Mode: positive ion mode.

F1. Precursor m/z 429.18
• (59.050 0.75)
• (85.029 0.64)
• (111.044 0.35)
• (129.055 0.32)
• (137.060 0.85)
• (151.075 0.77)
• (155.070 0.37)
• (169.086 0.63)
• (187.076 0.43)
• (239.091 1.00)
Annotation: Small ions: 169.086 C9H13O3+, 155.070 C8H11O3+, 129.055 C6H9O3+, 111.044 C6H7O2+, 85.029 C4H5O2+. RT 104 s.

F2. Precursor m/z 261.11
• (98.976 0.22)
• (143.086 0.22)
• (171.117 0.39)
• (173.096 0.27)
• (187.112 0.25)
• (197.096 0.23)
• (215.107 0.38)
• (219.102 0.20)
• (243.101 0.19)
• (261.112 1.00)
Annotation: Unknown. RT 105 s.

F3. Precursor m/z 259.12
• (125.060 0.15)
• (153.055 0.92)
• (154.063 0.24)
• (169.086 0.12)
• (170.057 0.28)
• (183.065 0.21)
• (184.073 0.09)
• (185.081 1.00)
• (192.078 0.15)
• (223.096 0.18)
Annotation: Small ions: 125.060 C7H9O2+. RT 103 s.

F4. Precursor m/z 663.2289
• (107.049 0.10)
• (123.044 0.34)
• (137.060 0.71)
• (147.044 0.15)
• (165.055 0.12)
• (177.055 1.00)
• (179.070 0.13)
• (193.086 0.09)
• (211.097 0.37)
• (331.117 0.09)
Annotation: Small ions: 123.044 C7H7O2+, 107.049 C7H7O+. RT 105 s.

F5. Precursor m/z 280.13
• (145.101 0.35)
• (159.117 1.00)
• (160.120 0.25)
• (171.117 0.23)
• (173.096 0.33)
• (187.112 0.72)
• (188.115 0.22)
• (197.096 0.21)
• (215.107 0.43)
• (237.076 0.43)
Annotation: Small ions: 171.117 C13H15+, 159.117 C12H15+, 145.101 C11H13+. RT 104 s.

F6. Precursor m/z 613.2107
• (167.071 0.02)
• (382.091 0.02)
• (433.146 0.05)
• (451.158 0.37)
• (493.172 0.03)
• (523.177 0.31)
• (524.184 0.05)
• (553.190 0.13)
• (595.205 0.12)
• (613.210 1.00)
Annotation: Small ions: 167.071 C9H11O3+. RT 102 s.

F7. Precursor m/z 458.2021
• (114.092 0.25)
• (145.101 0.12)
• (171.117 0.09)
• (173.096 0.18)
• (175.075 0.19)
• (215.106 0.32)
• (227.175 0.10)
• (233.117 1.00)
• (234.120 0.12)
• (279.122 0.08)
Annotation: Small ions: 173.096 C12H13O+, 171.117 C13H15+, 145.101 C11H13+, 114.092 C6H12NO+. RT 101 s.

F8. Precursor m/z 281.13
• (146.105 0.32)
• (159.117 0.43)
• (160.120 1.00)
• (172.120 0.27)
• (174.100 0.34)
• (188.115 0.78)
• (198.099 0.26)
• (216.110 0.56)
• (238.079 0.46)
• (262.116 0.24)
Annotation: Small ions: 159.117 C12H15+. RT 106 s.

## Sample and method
Species: Euphorbiaceae
Instrument: Q-Exactive Plus
Preparation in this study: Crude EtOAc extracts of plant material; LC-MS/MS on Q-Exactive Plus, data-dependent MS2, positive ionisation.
Setting: New Caledonia
Extract: ethyl acetate
Method: Q-Exactive Plus, ddMS2, positive mode
Material: plant crude extract
Title: New Caledonian Euphorbiaceae part2
